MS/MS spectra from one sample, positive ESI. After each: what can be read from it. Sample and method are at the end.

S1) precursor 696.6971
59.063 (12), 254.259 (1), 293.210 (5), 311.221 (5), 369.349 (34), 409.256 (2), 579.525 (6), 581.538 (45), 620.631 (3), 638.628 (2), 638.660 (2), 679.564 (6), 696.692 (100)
Reads as inorganic or metal-containing ion. A better scan would help confirm this. (p = 0.76). RT = 534 s

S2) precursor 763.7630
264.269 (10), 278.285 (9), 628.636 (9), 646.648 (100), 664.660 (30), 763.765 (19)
Likely formula C49H95NO3 ([M+NH4]+, ion C49H99N2O3+). (p = 0.75). RT = 548 s.
Peak formulas, by exact mass: 763.765: C49H99N2O3+ precursor; 664.660: C43H86NO3+; 646.648: C43H84NO2+; 278.285: C19H36N+; 264.269: C18H34N+

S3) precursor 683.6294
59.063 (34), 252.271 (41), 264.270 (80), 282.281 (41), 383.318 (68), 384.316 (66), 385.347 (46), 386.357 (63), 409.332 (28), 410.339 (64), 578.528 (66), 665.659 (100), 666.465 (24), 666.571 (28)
Ion formula probably C41H83N2O5+. Another ion of the same compound would help confirm this. RT = 537 s

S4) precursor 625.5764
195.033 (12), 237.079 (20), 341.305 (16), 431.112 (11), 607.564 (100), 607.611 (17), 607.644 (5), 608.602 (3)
Ion formula probably C39H77O5+. RT = 536 s.
Peak formulas, by exact mass: 607.564: C39H75O4+; 341.305: C21H41O3+

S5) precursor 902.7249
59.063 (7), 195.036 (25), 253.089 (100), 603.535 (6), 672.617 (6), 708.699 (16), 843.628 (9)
Ion formula probably C58H96NO6+. A better scan would help confirm this. (p = 0.74). RT = 540 s.
Peak formulas, by exact mass: 708.699: C49H90NO+; 672.617: C40H82NO6+; 603.535: C39H71O4+

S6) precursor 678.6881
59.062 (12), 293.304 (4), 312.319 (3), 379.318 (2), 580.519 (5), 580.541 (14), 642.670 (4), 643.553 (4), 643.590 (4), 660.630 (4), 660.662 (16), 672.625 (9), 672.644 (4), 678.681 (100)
Reads as inorganic or metal-containing ion. A better scan would help confirm this. (p = 0.78). RT = 534 s

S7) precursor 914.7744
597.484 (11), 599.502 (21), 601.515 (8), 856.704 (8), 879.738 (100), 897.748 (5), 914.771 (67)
Precursor loses H2O + NH3 to 879.738. No formula scored well. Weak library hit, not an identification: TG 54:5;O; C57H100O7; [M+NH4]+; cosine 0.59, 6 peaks. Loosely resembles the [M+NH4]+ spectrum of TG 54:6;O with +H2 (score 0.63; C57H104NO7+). RT = 545 s

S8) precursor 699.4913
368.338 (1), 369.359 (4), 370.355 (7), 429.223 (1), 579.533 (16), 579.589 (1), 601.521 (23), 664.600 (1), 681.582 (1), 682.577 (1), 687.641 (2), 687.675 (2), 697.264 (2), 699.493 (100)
Likely the lipid PA 34:0 (C37H73O8P, [M+Na]+). A better scan would help confirm this. (p = 0.78). RT = 550 s.
Peak formulas, by exact mass: 699.493: C37H73NaO8P+ precursor; 601.521: C37H70NaO4+; 579.533: C35H72NaO4+

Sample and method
Organism: Homo sapiens
Material: fasted plasma
Clinical group: healthy control
Method: positive mode QTOF
Project: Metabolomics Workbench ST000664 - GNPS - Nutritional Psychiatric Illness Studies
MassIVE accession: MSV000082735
